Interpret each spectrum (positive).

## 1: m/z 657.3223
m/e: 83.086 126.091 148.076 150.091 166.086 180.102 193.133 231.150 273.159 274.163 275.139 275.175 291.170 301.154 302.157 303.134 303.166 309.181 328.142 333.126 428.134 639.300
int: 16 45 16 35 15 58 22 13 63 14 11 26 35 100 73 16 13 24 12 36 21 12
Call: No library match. No formula scored well. Small ions: 83.086 C6H11+. Observed at 232 s.

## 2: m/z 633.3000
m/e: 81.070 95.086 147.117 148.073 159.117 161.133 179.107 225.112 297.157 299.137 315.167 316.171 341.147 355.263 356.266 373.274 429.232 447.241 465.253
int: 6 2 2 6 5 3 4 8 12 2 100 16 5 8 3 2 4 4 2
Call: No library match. No formula scored well. Small ions: 159.117 C12H15+, 81.070 C6H9+. Observed at 232 s.

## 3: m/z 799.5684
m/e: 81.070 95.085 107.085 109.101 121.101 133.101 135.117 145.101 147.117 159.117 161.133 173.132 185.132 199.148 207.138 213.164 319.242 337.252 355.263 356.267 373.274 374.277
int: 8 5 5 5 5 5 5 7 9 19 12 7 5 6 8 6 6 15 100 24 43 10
ion: [C6H9+] [C7H11+] [C8H11+] [C8H13+] - [C10H13+] [C10H15+] [C11H13+] [C11H15+] [C12H15+] [C12H17+] [C13H17+] [C14H17+] [C15H19+] [C13H19O2+] [C16H21+] [C24H31+] [C24H33O+] [C24H35O2+] - [C24H37O3+] -
Call: Ion formula probably C48H79O9+. This ion alone may not settle the call. (p = 0.78). Observed at 235 s.

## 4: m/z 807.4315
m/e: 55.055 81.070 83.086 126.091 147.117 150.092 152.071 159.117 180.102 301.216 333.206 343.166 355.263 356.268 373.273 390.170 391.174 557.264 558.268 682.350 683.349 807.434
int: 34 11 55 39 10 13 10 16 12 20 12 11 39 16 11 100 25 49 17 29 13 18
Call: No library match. No formula scored well. Small ions: 159.117 C12H15+, 147.117 C11H15+, 83.086 C6H11+, 81.070 C6H9+, 55.055 C4H7+. Observed at 236 s.

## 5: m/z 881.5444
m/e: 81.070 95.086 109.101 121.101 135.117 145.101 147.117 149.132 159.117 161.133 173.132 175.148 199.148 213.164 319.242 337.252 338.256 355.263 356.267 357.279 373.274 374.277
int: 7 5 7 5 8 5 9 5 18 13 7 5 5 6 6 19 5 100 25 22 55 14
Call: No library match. No formula scored well. Small ions: 173.132 C13H17+, 161.133 C12H17+, 159.117 C12H15+, 147.117 C11H15+, 145.101 C11H13+, 135.117 C10H15+, 109.101 C8H13+, 81.070 C6H9+. Observed at 236 s.

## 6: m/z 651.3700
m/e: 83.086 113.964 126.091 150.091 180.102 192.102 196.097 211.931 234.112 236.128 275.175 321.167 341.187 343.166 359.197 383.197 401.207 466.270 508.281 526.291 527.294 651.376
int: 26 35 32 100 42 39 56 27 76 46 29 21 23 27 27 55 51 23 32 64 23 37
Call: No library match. No formula scored well. Small ions: 83.086 C6H11+. Observed at 238 s.

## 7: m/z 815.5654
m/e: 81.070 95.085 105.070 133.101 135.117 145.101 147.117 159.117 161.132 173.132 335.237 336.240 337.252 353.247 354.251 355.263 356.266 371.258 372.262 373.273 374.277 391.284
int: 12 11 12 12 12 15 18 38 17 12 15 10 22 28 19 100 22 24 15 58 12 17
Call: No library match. No formula scored well. Small ions: 173.132 C13H17+, 161.132 C12H17+, 159.117 C12H15+, 147.117 C11H15+, 145.101 C11H13+, 135.117 C10H15+, 133.101 C10H13+, 105.070 C8H9+, 95.085 C7H11+, 81.070 C6H9+. Observed at 241 s.

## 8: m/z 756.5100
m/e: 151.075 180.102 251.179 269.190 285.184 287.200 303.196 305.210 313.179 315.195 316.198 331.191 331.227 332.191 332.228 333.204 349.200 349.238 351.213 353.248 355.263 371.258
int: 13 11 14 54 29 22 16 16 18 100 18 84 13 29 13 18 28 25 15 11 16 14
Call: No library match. No formula scored well. Observed at 242 s.

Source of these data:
Sample origin: Rattus norvegicus
Mass spectrometer: Q Exactive
Study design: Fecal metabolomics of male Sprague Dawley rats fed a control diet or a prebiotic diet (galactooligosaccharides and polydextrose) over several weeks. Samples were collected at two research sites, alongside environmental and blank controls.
Sample: material: feces
Study: ONR RatStudy
Repository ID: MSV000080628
